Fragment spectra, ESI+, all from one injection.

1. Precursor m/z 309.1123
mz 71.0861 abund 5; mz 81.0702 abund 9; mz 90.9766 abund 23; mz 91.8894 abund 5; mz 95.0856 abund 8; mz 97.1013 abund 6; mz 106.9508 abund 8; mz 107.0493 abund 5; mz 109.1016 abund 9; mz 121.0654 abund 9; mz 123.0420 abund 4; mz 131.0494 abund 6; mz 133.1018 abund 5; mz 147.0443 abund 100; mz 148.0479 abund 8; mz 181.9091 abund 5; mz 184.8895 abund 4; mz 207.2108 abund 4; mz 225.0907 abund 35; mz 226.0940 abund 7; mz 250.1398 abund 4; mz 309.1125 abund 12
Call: Likely Bisdemethoxycurcumin, O=C(C=Cc1ccc(O)cc1)CC(=O)C=Cc1ccc(O)cc1 (C19H16O4, [M+H]+). Class: Diarylheptanoids. (p = 0.84). RT 340 s.
Peaks:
- 81.0702 C6H9+
- 95.0856 C7H11+
- 107.0493 C7H7O+
- 121.0654 C8H9O+ from *C=Cc1ccc(O)cc1
- 131.0494 C9H7O+
- 147.0443 C9H7O2+ coumaroyl acylium
- 225.0907 C15H13O2+ loss of C4H4O2
- 309.1125 precursor
Possible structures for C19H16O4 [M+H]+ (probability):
- Bisdemethoxycurcumin, O=C(C=Cc1ccc(O)cc1)CC(=O)C=Cc1ccc(O)cc1: 0.84
- something else: 0.16

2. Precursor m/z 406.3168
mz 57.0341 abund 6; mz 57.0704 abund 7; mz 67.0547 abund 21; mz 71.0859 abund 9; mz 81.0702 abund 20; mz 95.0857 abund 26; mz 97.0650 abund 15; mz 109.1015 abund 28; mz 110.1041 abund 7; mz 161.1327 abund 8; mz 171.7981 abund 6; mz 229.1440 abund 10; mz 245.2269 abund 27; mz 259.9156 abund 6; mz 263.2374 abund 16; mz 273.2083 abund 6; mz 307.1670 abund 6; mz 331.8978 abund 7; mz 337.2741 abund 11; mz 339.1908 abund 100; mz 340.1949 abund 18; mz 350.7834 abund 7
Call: Ion C21H44NO6+, likely [M+NH4]+ of C21H40O6; structure open. This scan alone may not settle the call. (p = 0.87). RT 330 s.
Peaks:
- 57.0341 C3H5O+
- 57.0704 C4H9+
- 67.0547 C5H7+
- 71.0859 C5H11+
- 81.0702 C6H9+
- 95.0857 C7H11+
- 97.0650 C6H9O+
- 109.1015 C8H13+
- 161.1327 C12H17+
- 245.2269 C18H29+
- 263.2374 C18H31O+

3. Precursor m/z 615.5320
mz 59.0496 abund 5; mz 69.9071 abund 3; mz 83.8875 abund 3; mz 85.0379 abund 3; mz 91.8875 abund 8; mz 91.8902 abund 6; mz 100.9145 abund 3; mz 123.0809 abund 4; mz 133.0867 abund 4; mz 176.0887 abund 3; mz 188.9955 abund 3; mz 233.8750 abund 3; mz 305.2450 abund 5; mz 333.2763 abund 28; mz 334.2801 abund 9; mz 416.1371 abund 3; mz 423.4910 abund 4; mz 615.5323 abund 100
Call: Best ion formula, uncertain: C38H72NaO4+. RT 431 s.
